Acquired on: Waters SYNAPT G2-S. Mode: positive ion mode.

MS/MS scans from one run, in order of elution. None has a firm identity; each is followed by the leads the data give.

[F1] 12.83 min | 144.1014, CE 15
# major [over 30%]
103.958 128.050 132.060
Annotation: Tentative composition C7H14NO2+. Some main peaks are unassigned, so the spectrum may be mixed. The spectrum may be mixed.

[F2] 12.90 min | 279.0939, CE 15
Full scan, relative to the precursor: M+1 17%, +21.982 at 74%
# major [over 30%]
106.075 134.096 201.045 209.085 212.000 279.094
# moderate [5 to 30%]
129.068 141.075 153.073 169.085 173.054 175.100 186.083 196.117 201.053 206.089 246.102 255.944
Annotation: Composition C18H16OP+; not identified further. A better scan would help confirm this. Some main peaks are unassigned, so the spectrum may be mixed.

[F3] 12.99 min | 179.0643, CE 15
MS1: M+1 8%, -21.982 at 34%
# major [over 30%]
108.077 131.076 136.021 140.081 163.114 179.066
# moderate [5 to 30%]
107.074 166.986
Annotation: Composition C9H11N2S+; not identified further. A better scan would help confirm this. Some main peaks are unassigned, so the spectrum may be mixed.

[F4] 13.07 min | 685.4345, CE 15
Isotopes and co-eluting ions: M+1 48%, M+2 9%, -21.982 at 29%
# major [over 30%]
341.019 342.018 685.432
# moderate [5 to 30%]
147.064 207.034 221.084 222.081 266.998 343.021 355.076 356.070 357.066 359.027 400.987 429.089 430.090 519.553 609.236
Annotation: Composition C42H63NaO4P+; not identified further. Another ion of the same compound would help confirm this.

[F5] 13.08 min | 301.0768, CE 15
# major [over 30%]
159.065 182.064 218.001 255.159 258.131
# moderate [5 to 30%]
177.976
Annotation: Tentative composition C18H15NaOP+. Another ion of the same compound would help confirm this. Some main peaks are unassigned, so the spectrum may be mixed. The spectrum may be mixed.

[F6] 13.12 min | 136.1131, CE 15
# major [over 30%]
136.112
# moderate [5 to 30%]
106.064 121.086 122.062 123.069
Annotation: Composition C9H14N+; not identified further. A better scan would help confirm this. The spectrum may be mixed.

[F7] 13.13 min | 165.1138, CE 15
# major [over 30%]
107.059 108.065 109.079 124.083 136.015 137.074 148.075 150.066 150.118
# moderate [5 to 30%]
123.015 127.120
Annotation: Tentative composition C8H13N4+. A better scan would help confirm this. Some main peaks are unassigned, so the spectrum may be mixed. The spectrum may be mixed.

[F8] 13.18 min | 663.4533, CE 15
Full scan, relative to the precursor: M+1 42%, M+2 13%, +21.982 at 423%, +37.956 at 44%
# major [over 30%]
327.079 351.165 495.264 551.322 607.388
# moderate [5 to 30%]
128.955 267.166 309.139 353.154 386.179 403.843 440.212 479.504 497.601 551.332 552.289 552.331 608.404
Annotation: Precursor loses C4H8 to 607.388. Tentatively Tris(2,4-di-tert-butylphenyl)phosphate, CC(C)(C)c1ccc(OP(=O)(Oc2ccc(C(C)(C)C)cc2C(C)(C)C)Oc2ccc(C(C)(C)C)cc2C(C)(C)C)c(C(C)(C)C)c1 (C42H63O4P, [M+H]+).

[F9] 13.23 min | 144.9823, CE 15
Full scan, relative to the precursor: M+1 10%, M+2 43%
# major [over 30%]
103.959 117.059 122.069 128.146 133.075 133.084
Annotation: Reads as inorganic or metal-containing ion. A better scan would help confirm this. Confidence 0.78.

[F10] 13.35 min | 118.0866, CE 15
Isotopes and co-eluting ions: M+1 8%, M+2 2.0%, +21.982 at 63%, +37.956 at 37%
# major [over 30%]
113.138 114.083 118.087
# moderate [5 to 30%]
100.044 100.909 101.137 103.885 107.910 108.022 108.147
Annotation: Tentative composition C5H12NO2+. A better scan would help confirm this. Some main peaks are unassigned, so the spectrum may be mixed.

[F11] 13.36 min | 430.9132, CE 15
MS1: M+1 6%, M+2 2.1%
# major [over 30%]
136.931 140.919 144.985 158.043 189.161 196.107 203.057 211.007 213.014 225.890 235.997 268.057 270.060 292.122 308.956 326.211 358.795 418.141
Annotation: Reads as salt cluster ion (C6O6F9Na4+). A better scan would help confirm this. Confidence 0.89.

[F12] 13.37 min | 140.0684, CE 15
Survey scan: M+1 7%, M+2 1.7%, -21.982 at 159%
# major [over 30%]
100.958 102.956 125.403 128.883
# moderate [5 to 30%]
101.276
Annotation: Reads as inorganic or metal-containing ion. A better scan would help confirm this. Confidence 0.78.

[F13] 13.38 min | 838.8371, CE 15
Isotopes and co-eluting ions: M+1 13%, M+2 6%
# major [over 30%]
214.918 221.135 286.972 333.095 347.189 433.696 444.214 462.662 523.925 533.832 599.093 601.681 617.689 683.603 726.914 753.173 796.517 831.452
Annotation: Reads as salt cluster ion (C12H8O20F6Na11+). A better scan would help confirm this. Confidence 0.88.

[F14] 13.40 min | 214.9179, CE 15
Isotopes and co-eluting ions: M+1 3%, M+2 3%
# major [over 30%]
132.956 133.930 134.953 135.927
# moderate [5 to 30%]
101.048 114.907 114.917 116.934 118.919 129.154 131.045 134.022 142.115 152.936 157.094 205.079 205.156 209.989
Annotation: Reads as inorganic or metal-containing ion. A better scan would help confirm this. Confidence 0.78.

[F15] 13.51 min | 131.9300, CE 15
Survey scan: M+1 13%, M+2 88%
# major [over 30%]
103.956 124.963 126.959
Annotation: Reads as inorganic or metal-containing ion. A better scan would help confirm this. Confidence 0.78.
